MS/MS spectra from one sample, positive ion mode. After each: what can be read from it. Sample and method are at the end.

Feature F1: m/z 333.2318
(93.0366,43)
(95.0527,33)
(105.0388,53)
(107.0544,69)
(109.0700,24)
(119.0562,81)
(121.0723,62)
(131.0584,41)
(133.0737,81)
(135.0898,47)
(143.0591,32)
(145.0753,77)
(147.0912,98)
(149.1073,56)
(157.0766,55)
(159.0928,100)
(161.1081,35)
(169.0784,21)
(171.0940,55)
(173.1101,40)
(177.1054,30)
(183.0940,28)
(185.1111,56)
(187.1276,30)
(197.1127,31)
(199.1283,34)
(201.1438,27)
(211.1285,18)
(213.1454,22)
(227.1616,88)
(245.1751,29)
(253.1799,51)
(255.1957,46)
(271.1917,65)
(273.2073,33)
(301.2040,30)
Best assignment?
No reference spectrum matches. Formula: undetermined. Precursor loses CH4O to 301.2040. Small ions: 157.0766 C10H9N2+, 149.1073 C9H13N2+, 147.0912 C9H11N2+. Observed at 6.1 min.

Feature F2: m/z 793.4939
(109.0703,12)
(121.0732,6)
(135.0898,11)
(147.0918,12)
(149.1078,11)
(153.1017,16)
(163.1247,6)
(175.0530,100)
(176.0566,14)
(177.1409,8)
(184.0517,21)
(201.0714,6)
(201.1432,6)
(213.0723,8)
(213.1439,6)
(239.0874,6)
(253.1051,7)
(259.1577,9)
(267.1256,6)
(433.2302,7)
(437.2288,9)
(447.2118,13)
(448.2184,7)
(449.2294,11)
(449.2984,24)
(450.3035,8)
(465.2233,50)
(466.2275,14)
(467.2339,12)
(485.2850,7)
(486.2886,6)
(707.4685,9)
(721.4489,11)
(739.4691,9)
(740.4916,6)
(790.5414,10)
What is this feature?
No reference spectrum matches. Formula: undetermined. Small ions: 149.1078 C9H13N2+, 147.0918 C9H11N2+. Observed at 6.1 min.

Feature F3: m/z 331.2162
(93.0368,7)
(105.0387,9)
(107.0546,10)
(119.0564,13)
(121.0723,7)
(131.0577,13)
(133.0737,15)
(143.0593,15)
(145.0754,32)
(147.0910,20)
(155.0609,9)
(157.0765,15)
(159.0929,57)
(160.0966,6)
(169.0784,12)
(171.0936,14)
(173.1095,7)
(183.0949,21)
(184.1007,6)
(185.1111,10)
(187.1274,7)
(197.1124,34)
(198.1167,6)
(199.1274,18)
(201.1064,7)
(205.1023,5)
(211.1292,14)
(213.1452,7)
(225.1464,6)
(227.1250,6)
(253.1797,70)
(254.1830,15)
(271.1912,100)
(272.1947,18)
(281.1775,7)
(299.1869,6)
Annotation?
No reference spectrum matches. Formula: undetermined. Small ions: 157.0765 C10H9N2+, 155.0609 C10H7N2+, 147.0910 C9H11N2+. Observed at 6.2 min.

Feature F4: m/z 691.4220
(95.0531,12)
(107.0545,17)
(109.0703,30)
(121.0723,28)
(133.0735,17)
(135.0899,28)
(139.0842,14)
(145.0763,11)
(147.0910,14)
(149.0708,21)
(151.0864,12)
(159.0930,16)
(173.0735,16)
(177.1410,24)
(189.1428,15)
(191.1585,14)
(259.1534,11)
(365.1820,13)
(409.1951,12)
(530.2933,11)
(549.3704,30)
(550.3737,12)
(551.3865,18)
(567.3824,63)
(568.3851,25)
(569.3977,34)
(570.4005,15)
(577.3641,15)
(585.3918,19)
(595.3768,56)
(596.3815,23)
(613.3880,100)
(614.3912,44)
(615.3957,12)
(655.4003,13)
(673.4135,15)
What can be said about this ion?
Best ion formula, uncertain: C42H59O8+. A better scan would help confirm this. Observed at 6.2 min.

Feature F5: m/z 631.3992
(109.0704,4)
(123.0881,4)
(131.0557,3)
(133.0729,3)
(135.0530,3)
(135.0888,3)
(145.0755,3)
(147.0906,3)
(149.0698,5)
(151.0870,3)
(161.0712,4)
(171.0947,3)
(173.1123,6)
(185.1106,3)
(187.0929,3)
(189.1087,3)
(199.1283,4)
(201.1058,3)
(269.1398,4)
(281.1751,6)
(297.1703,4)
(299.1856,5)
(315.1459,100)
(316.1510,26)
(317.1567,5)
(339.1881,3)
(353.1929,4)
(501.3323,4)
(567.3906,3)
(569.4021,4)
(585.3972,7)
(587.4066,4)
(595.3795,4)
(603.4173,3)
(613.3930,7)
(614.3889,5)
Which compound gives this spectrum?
Best ion formula, uncertain: C40H55O6+. This ion alone may not settle the call. Much of the strong signal is not assigned to this ion. Observed at 6.3 min.

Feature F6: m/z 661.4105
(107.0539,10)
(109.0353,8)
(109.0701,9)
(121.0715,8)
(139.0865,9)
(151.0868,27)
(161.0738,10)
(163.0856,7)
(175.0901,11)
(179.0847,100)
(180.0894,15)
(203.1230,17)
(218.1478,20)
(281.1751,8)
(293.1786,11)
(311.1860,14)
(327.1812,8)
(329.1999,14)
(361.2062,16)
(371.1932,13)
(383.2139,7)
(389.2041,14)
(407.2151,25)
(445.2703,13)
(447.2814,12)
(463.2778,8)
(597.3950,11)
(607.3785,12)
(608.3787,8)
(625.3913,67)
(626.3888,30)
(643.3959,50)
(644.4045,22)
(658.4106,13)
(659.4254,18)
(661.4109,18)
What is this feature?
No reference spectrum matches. Formula: undetermined. Precursor loses 3 H2O to 607.3785, CH2O2 + H2O to 597.3950. Small ions: 151.0868 C8H11N2O+, 139.0865 C7H11N2O+. Observed at 6.5 min.

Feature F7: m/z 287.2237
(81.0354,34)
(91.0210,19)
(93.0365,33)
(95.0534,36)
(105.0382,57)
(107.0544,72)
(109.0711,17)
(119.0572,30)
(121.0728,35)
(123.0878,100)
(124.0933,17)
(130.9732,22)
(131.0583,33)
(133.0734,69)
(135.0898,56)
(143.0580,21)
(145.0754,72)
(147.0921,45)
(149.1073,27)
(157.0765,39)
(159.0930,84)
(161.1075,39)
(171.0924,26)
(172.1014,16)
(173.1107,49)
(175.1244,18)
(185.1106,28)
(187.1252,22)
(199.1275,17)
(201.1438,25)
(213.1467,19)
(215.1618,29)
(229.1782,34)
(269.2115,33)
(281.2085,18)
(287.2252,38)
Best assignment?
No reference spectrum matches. Formula: undetermined. Precursor loses H2O to 269.2115. Small ions: 161.1075 C10H13N2+, 157.0765 C10H9N2+, 149.1073 C9H13N2+, 147.0921 C9H11N2+, 145.0754 C9H9N2+. Observed at 6.5 min.

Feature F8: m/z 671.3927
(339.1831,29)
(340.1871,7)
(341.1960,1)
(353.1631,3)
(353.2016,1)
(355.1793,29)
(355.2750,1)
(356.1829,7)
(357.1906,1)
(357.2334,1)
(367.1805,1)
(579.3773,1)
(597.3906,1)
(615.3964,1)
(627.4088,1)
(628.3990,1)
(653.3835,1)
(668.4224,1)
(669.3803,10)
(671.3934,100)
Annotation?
Best ion formula, uncertain: C40H56NaO7+. This ion alone may not settle the call. Observed at 6.5 min.

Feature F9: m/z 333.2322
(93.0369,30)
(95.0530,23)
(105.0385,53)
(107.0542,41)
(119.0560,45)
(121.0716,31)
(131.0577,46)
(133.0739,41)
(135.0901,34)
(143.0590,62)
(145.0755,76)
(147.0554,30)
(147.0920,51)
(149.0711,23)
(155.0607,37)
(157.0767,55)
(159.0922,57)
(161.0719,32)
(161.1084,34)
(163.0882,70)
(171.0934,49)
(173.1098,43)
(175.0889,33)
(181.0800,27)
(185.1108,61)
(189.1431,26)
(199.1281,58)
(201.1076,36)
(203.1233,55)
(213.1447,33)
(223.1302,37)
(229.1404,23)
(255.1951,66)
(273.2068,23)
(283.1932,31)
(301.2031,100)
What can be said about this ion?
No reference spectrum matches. Formula: undetermined. Small ions: 159.0922 C10H11N2+, 147.0920 C9H11N2+, 145.0755 C9H9N2+. Observed at 6.6 min.

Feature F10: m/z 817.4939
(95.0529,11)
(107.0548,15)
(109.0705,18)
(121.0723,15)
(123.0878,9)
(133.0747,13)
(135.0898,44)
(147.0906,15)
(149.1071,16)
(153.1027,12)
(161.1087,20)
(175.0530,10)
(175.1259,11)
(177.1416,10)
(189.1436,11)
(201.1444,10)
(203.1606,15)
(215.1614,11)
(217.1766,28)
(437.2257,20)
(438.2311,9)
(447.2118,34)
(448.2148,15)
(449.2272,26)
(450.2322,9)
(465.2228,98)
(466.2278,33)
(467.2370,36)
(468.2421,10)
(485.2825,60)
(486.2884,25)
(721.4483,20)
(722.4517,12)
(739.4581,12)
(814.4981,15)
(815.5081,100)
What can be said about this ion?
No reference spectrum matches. Formula: undetermined. Small ions: 153.1027 C8H13N2O+, 149.1071 C9H13N2+. Observed at 6.6 min.

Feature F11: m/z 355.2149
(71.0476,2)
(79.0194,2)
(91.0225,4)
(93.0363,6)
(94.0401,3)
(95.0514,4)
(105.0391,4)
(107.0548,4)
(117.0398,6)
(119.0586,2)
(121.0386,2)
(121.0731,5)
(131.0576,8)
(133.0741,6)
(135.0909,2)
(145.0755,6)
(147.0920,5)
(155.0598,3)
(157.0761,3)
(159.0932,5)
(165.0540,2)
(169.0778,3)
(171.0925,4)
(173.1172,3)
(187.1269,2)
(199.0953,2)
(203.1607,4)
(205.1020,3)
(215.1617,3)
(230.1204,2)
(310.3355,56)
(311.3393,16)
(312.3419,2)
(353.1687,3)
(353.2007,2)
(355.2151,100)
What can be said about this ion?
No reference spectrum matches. Formula: undetermined. Small ions: 157.0761 C10H9N2+, 147.0920 C9H11N2+, 145.0755 C9H9N2+. Observed at 6.6 min.

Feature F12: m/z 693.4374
(109.0703,17)
(121.0721,15)
(123.0880,12)
(133.0738,10)
(135.0902,9)
(139.0853,11)
(147.0907,9)
(149.0708,16)
(149.1064,7)
(151.0869,8)
(161.1091,9)
(163.0877,8)
(173.0737,10)
(533.3753,8)
(541.4021,8) = C38H53O2+
(551.3864,38) = C39H51O2+
(552.3895,16)
(553.4014,27)
(554.4041,9)
(569.3972,78) = C39H53O3+
(570.4000,37)
(571.4125,33) = C39H55O3+
(572.4162,12)
(579.3813,18) = C40H51O3+
(580.3860,9)
(587.4093,21) = C39H55O4+
(588.4129,10)
(597.3936,65) = C40H53O4+
(598.3974,27)
(615.4038,100) = C40H55O5+
(616.4079,44)
(617.4102,10)
(657.4168,19) = C42H57O6+
(658.4200,10)
(675.4268,20) = C42H59O7+
(676.4305,10)
Annotation?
Best ion formula, uncertain: C42H61O8+. Observed at 6.7 min.
Ranked candidates for C42H60O8 [M+H]+: CC(=O)OC1CC(C)=CCCC(C)CC(=O)CC23C(=O)OC(C1C(C)C)C2CC(C)=C1CCC2=CCCC(C)(OC2=O)C(O)CCC(C)=CC13 (0.22); none of these (0.78)

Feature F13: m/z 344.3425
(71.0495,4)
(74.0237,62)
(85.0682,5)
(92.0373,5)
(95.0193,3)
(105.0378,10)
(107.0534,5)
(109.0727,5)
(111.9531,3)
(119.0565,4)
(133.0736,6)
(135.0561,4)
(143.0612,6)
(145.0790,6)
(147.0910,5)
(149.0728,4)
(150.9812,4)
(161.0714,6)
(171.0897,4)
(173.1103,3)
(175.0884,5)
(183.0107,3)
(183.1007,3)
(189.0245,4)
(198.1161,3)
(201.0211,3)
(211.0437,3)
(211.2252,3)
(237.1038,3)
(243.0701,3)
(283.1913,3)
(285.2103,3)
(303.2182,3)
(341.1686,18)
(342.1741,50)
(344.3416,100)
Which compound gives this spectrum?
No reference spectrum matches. Formula: undetermined. Small ions: 74.0237 C2H4NO2+, 71.0495 C4H7O+. Observed at 6.7 min.

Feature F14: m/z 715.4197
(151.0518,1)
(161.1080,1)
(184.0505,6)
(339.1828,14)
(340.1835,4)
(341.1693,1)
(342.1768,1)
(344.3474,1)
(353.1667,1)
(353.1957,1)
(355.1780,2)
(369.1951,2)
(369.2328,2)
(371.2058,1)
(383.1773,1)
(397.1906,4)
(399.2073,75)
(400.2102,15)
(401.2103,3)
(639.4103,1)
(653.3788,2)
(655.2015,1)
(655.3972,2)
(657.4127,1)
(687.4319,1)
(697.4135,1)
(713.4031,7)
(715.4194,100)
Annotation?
Best ion formula, uncertain: C42H60NaO8+. This ion alone may not settle the call. Observed at 6.8 min.

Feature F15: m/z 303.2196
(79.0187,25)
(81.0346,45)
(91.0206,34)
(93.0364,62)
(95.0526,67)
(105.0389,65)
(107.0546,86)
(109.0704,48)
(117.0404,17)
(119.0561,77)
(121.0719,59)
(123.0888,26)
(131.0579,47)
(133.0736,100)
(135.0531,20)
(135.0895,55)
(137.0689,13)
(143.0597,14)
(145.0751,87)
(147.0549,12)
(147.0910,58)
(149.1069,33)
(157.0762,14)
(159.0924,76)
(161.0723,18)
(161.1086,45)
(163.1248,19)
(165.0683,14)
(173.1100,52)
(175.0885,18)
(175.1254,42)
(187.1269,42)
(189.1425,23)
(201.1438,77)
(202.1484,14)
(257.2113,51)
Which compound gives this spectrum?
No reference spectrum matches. Formula: undetermined. Small ions: 157.0762 C10H9N2+. Observed at 6.8 min.

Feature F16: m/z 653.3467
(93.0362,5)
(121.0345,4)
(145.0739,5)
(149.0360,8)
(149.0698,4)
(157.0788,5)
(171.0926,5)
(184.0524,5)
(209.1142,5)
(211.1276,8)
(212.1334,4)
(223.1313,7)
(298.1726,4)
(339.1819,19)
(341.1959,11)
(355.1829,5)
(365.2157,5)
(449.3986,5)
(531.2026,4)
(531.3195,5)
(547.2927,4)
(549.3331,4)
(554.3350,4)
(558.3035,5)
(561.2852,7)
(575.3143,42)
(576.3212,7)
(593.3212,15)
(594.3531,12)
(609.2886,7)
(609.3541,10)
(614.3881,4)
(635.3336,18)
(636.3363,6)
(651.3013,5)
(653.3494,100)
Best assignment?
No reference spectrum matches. Formula: undetermined. Precursor loses H2O to 635.3336, CO2 to 609.3541. Observed at 6.9 min.

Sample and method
Sample origin: Sarcophyton glaucum
MS platform: maXis
Run details: genotype: clade F; extract: dichloromethane-methanol (1:1); method: C18 reverse phase, ESI positive, maXis; latitude and longitude as deposited: 7.54 N, 134.47 E; material: soft coral tissue, dried
Study: Sarcophyton coral samples from Palau
